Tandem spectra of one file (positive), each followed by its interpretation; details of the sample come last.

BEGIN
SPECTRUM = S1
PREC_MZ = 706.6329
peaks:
706.632 / 1.000 C42H85NNaO5+ (precursor)
366.300 / 0.276
495.266 / 0.126
143.089 / 0.122
116.071 / 0.115 C5H10NO2+
95.086 / 0.068 C7H11+
551.330 / 0.065
425.374 / 0.060
151.076 / 0.052 C9H11O2+
81.070 / 0.051 C6H9+
109.101 / 0.050 C8H13+
184.073 / 0.050
153.091 / 0.049 C9H13O2+
69.034 / 0.046 C4H5O+
135.117 / 0.042 C10H15+
123.117 / 0.040
191.107 / 0.040 C12H15O2+
70.066 / 0.036 C4H8N+
END
Likely the lipid Cer 42:0;O4 (C42H85NO5, [M+Na]+). Another ion of the same compound would help confirm this. Eluted at 9.4 min.

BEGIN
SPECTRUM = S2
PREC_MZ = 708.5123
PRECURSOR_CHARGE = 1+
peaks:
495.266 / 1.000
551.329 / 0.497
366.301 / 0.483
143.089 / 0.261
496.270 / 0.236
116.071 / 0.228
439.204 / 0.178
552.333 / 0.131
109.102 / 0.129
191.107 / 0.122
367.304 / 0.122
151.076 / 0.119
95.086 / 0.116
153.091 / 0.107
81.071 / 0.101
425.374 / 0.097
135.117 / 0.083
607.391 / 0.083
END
Small ions: 135.117 C10H15+, 116.071 C5H10NO2+, 109.102 C8H13+, 95.086 C7H11+, 81.071 C6H9+. Formula: undetermined. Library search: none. Eluted at 9.4 min.

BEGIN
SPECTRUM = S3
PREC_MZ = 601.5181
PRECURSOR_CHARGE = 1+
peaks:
601.516 / 1.000 C37H70NaO4+ (precursor)
297.279 / 0.504 C19H37O2+
323.294 / 0.439
89.060 / 0.264
95.086 / 0.251 C7H11+
418.280 / 0.251
81.071 / 0.245 C6H9+
80.949 / 0.244
123.117 / 0.235
109.101 / 0.222 C8H13+
105.071 / 0.202 C8H9+
202.108 / 0.183
83.086 / 0.181 C6H11+
97.102 / 0.145 C7H13+
111.117 / 0.131 C8H15+
107.967 / 0.131
133.086 / 0.129
85.102 / 0.124 C6H13+
END
Tentative composition C37H70NaO4+. Eluted at 9.5 min.
Chance of each structure for C37H70O4 [M+Na]+: [(2S)-2-hexadecanoyloxypropyl] (E)-octadec-9-enoate, CCCCCCCCC=CCCCCCCCC(=O)OCC(C)OC(=O)CCCCCCCCCCCCCCC, p=0.10; 3-hexadecanoyloxypropyl (Z)-octadec-9-enoate, CCCCCCCCC=CCCCCCCCC(=O)OCCCOC(=O)CCCCCCCCCCCCCCC, p=0.06; 1-hexadecanoyloxypropan-2-yl (Z)-octadec-9-enoate, CCCCCCCCC=CCCCCCCCC(=O)OC(C)COC(=O)CCCCCCCCCCCCCCC, p=0.05; none of these, p=0.79

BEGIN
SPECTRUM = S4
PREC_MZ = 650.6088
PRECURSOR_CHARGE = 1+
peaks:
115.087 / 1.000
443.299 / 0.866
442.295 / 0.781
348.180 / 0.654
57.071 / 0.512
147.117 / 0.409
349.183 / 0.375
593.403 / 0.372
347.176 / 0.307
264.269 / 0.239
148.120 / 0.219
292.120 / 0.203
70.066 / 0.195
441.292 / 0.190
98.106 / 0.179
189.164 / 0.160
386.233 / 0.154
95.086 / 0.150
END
Small ions: 147.117 C11H15+, 115.087 C5H11N2O+, 95.086 C7H11+, 70.066 C4H8N+, 57.071 C4H9+. Formula: undetermined. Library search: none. Eluted at 9.4 min.

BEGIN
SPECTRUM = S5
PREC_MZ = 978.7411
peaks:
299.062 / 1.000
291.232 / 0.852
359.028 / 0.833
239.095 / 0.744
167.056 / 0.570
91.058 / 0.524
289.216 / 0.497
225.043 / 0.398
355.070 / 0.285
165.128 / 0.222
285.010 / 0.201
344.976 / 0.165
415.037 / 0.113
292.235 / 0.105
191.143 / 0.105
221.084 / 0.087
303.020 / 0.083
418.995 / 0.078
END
Likely siloxane background ion. Eluted at 9.5 min.

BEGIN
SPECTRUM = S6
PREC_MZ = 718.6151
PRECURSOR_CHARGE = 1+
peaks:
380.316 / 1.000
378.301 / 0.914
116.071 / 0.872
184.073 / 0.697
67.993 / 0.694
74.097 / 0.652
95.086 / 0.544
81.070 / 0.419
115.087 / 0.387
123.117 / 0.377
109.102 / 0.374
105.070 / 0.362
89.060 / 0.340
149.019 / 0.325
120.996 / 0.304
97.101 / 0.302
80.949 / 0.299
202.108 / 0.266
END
Small ions: 116.071 C5H10NO2+, 115.087 C5H11N2O+, 109.102 C8H13+, 105.070 C8H9+, 97.101 C7H13+, 95.086 C7H11+, 89.060 C4H9O2+, 81.070 C6H9+, 74.097 C4H12N+. Formula: undetermined. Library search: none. Eluted at 9.5 min.

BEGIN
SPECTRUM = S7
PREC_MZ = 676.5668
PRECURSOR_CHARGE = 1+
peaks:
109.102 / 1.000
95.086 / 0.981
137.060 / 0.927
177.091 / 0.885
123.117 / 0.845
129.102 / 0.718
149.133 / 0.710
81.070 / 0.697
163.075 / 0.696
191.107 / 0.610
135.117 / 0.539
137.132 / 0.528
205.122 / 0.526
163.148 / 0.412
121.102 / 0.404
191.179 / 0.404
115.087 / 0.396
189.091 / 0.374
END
Small ions: 163.148 C12H19+, 149.133 C11H17+, 137.132 C10H17+, 135.117 C10H15+, 121.102 C9H13+, 115.087 C5H11N2O+, 109.102 C8H13+, 95.086 C7H11+, 81.070 C6H9+. Tentative formulas, best first: C37H78N3O5S+ 0.10. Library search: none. Eluted at 9.4 min.

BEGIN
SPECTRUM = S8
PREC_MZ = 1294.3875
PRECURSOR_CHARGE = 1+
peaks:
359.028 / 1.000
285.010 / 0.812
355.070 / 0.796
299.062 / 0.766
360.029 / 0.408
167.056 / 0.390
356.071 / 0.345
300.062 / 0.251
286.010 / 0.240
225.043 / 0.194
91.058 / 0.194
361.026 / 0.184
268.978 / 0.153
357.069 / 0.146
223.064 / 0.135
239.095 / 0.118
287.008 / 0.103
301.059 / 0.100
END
Likely siloxane background ion. Eluted at 9.5 min.

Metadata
Species: Mus musculus
Instrument: Q Exactive Plus
Strain: Neuro-2a
Material: cells
Treatment: imidacloprid
Data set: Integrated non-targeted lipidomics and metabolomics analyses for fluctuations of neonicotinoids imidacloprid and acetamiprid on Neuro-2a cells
Keywords: imidacloprid, acetamiprid, Neuro-2a cells, lipidomics, metabolomics
